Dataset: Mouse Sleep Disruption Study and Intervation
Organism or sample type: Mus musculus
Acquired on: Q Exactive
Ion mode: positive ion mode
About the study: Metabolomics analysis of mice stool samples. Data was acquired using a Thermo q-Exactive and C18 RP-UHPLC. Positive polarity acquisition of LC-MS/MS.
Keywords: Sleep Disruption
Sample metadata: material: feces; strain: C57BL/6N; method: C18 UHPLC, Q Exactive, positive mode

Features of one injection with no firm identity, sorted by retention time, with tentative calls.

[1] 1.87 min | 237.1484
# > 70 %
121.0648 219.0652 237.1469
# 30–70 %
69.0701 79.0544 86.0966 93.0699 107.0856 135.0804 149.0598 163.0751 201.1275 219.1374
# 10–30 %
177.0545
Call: Neutral losses: H2O to 219.1374, 2 H2O to 201.1275. Small ions: 107.0856 C8H11+, 93.0699 C7H9+, 86.0966 C5H12N+, 79.0544 C6H7+, 69.0701 C5H9+. Commonly read as 86.0966 (leucine or isoleucine immonium), though other structures fit.

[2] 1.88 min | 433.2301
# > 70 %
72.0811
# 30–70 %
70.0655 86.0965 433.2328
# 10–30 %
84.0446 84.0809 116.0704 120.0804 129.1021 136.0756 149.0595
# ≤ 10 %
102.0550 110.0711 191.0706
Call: Tentative composition C23H33N2O6+. This scan alone may not settle the call.
Peaks:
433.2328: precursor
191.0706: C11H11O3+
149.0595: C9H9O2+
136.0756: C8H10NO+
129.1021: C6H13N2O+
120.0804: C8H10N+
116.0704: C5H10NO2+
102.0550: C4H8NO2+
86.0965: C5H12N+
84.0809: C5H10N+
84.0446: C4H6NO+
72.0811: C4H10N+
70.0655: C4H8N+

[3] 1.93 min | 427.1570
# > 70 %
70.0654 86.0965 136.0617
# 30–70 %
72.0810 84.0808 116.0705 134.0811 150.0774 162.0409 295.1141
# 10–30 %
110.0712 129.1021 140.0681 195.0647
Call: Likely formula C16H22N6O8 ([M+H]+, ion C16H23N6O8+).
Candidates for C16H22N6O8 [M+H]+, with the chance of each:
COC(=O)C(NC(=O)Nc1ncnc2c1ncn2C1OC(CO)C(O)C1O)C(C)O (in silico) 15%
CCC(O)C(NC(=O)Nc1ncnc2c1ncn2C1OC(CO)C(O)C1O)C(=O)O 6%
CC(O)C(C(=O)O)N(C)C(=O)Nc1ncnc2c1ncn2C1OC(CO)C(O)C1O (in silico) 3%
none of these 76%
Peaks:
195.0647: C10H11O4+
162.0409: C6H4N5O+
150.0774: C6H8N5+
136.0617: C5H6N5+
134.0811: C5H12NO3+
129.1021: C6H13N2O+
116.0705: C5H10NO2+
110.0712: C5H8N3+
86.0965: C5H12N+
84.0808: C5H10N+
72.0810: C4H10N+
70.0654: C4H8N+

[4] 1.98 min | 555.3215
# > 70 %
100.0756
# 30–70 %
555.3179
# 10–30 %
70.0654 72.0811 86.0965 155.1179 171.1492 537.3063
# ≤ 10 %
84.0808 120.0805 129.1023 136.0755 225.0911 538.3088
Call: Small ions: 120.0805 C8H10N+, 86.0965 C5H12N+, 84.0808 C5H10N+, 72.0811 C4H10N+, 70.0654 C4H8N+. Commonly read as 70.0654 (proline immonium), though other structures fit.

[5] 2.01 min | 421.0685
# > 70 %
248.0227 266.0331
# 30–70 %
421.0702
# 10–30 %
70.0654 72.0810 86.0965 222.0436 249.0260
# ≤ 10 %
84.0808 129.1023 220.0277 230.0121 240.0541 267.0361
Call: Small ions: 86.0965 C5H12N+, 84.0808 C5H10N+, 72.0810 C4H10N+, 70.0654 C4H8N+. Commonly read as 86.0965 (leucine or isoleucine immonium), 70.0654 (proline immonium), though other structures fit. Formula candidates: C18H17N2O8S+ (score 0.19, explains 97%).

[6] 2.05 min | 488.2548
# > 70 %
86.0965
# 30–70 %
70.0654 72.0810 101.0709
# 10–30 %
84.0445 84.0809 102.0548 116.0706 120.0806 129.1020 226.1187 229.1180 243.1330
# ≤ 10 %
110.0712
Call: Small ions: 120.0806 C8H10N+, 116.0706 C5H10NO2+, 102.0548 C4H8NO2+, 101.0709 C4H9N2O+, 86.0965 C5H12N+, 84.0809 C5H10N+, 84.0445 C4H6NO+, 72.0810 C4H10N+, 70.0654 C4H8N+. Commonly read as 86.0965 (leucine or isoleucine immonium), 84.0809 (lysine or pipecolate immonium), 84.0445 (glutamate or glutamine fragment), though other structures fit.

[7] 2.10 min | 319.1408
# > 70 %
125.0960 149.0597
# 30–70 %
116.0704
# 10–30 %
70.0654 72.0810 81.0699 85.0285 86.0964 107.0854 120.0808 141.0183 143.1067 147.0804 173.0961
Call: Small ions: 120.0808 C8H10N+, 116.0704 C5H10NO2+, 107.0854 C8H11+, 86.0964 C5H12N+, 85.0285 C4H5O2+, 81.0699 C6H9+, 72.0810 C4H10N+, 70.0654 C4H8N+. Commonly read as 120.0808 (phenylalanine immonium), 86.0964 (leucine or isoleucine immonium), 70.0654 (proline immonium), though other structures fit.

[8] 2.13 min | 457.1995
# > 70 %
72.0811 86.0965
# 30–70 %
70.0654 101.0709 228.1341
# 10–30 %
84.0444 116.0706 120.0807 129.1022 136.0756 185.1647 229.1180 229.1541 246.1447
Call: Small ions: 120.0807 C8H10N+, 116.0706 C5H10NO2+, 101.0709 C4H9N2O+, 86.0965 C5H12N+, 84.0444 C4H6NO+, 72.0811 C4H10N+, 70.0654 C4H8N+. Commonly read as 120.0807 (phenylalanine immonium), 86.0965 (leucine or isoleucine immonium), 84.0444 (glutamate or glutamine fragment), though other structures fit. Formula candidates: C21H33N2O7S+ (score 0.38, explains 100%).

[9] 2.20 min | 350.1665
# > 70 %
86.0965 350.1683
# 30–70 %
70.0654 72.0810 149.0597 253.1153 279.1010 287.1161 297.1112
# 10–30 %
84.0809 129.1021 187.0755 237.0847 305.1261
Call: Small ions: 86.0965 C5H12N+, 84.0809 C5H10N+, 72.0810 C4H10N+, 70.0654 C4H8N+. Commonly read as 86.0965 (leucine or isoleucine immonium), 84.0809 (lysine or pipecolate immonium), 70.0654 (proline immonium), though other structures fit.

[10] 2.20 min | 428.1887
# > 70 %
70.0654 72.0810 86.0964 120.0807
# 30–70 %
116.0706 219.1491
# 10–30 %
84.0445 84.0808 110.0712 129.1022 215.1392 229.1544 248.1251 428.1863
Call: Tentative composition C18H31NNaO9+. This scan alone may not settle the call.
Peaks:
428.1863: precursor
248.1251: C12H19NNaO3+
215.1392: C13H20NaO+
120.0807: C8H10N+
116.0706: C5H10NO2+
86.0964: C5H12N+
84.0808: C5H10N+
84.0445: C4H6NO+
72.0810: C4H10N+
70.0654: C4H8N+

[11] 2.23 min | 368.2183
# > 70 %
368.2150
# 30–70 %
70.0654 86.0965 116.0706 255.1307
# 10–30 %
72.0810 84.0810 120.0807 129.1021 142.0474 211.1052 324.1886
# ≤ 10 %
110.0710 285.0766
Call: Likely formula C16H31N3O5 ([M+Na]+, ion C16H31N3NaO5+).
Peaks:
368.2150: precursor
324.1886: C14H27N3NaO4+ (loss of C2H4O)
255.1307: C10H20N2NaO4+
211.1052: C8H16N2NaO3+
142.0474: C4H9NNaO3+
129.1021: C6H13N2O+
120.0807: C8H10N+
116.0706: C5H10NO2+
110.0710: C5H8N3+
86.0965: C5H12N+
84.0810: C5H10N+
72.0810: C4H10N+
70.0654: C4H8N+

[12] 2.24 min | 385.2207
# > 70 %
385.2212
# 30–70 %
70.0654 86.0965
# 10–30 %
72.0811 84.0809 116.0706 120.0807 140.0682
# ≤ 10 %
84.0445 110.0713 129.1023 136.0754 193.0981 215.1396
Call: Small ions: 120.0807 C8H10N+, 116.0706 C5H10NO2+, 86.0965 C5H12N+, 84.0809 C5H10N+, 84.0445 C4H6NO+, 72.0811 C4H10N+, 70.0654 C4H8N+. Commonly read as 120.0807 (phenylalanine immonium), 86.0965 (leucine or isoleucine immonium), 84.0809 (lysine or pipecolate immonium), though other structures fit.

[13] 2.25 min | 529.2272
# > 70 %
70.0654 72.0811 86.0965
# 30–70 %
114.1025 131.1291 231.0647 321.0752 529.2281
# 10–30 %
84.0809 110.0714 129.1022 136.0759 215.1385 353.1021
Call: Tentative composition C26H33N4O8+. This scan alone may not settle the call.
Peaks:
529.2281: precursor
353.1021: C20H17O6+
321.0752: C19H13O5+
231.0647: C13H11O4+
215.1385: C10H19N2O3+
136.0759: C8H10NO+
131.1291: C5H15N4+
129.1022: C6H13N2O+
114.1025: C5H12N3+
110.0714: C5H8N3+
86.0965: C5H12N+
84.0809: C5H10N+
72.0811: C4H10N+
70.0654: C4H8N+

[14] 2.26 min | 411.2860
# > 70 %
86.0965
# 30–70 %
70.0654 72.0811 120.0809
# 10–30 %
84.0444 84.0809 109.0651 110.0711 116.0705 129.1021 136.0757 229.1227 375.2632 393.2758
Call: Tentative composition C22H39N2O5+.
Peaks:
393.2758: C22H37N2O4+ (loss of H2O)
375.2632: C22H35N2O3+ (loss of 2 H2O)
136.0757: C8H10NO+
129.1021: C6H13N2O+
120.0809: C8H10N+
116.0705: C5H10NO2+
109.0651: C7H9O+
86.0965: C5H12N+
84.0809: C5H10N+
84.0444: C4H6NO+
72.0811: C4H10N+
70.0654: C4H8N+

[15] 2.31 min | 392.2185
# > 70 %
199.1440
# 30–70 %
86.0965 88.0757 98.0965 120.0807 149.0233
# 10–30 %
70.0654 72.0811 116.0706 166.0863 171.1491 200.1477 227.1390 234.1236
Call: Tentative composition C20H30N3O5+.
Peaks:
234.1236: C12H16N3O2+
227.1390: C11H19N2O3+
199.1440: C10H19N2O2+
171.1491: C9H19N2O+
166.0863: C9H12NO2+
149.0233: C8H5O3+
120.0807: C8H10N+
116.0706: C5H10NO2+
98.0965: C6H12N+
88.0757: C4H10NO+
86.0965: C5H12N+
72.0811: C4H10N+
70.0654: C4H8N+
